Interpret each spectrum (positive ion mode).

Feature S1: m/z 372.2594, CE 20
strong (>30%): 133.086 [C6H13O3+] 327.201 [C14H31O8+]
medium (5-30%): 80.949 89.060 [C4H9O2+] 177.112 [C8H17O4+] 220.230 327.222 372.259 [C16H38NO8+ (precursor)]
weak (<5%): 73.905 76.001 115.863 165.848 221.139
Interpretation: Tentative composition C16H38NO8+. Likely class: Organooxygen compounds. Confidence 0.72. Retention 2.1 min.
Candidates for C16H34O8 [M+NH4]+, with the chance of each: CCOCCOCCOCCOCCOCCOCCOCCO: 48%; other: 52%

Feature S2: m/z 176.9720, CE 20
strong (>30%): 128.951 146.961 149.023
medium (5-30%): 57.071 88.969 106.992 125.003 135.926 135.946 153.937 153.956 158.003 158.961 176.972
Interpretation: Likely iron adduct ion: FeC3H7NO4+. Confidence 0.95. The spectrum may be mixed. Retention 2.1 min.

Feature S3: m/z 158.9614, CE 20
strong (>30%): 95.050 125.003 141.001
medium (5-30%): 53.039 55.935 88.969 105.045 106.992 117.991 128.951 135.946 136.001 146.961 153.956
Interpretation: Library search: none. No formula scored well. Precursor loses CH2O to 128.951. Retention 2.1 min.

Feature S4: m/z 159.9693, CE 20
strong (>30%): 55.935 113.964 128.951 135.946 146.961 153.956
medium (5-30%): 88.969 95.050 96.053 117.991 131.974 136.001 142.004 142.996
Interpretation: Reads as inorganic or metal-containing ion. Confidence 0.65. Retention 2.1 min.

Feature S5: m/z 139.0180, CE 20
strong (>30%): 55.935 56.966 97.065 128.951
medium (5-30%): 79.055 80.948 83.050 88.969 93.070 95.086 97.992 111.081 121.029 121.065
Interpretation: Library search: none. No formula scored well. Retention 2.1 min.

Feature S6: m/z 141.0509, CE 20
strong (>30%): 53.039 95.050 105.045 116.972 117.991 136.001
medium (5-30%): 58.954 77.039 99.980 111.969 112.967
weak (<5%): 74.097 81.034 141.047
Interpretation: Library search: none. No formula scored well. The spectrum may be mixed. Retention 2.1 min.

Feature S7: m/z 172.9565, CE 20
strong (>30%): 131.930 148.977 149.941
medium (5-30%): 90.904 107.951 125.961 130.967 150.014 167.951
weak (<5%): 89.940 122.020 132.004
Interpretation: Reads as inorganic or metal-containing ion. Confidence 0.80. Retention 2.1 min.

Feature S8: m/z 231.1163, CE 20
strong (>30%): 71.050 [C4H7O+] 130.969 214.090 [C10H16NO2S+] 224.932
Interpretation: Tentative composition C10H19N2O2S+. Confidence 0.60. Retention 2.1 min.

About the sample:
Mass spectrometer: Thermo Q Exactive HF hybrid Orbitrap
Run type: pooled QC
Sample: material: Phytoplankton
Project: Kīlauea lava fuels phytoplankton bloom in the North Pacific Ocean - study of particulate metabolites
Accession: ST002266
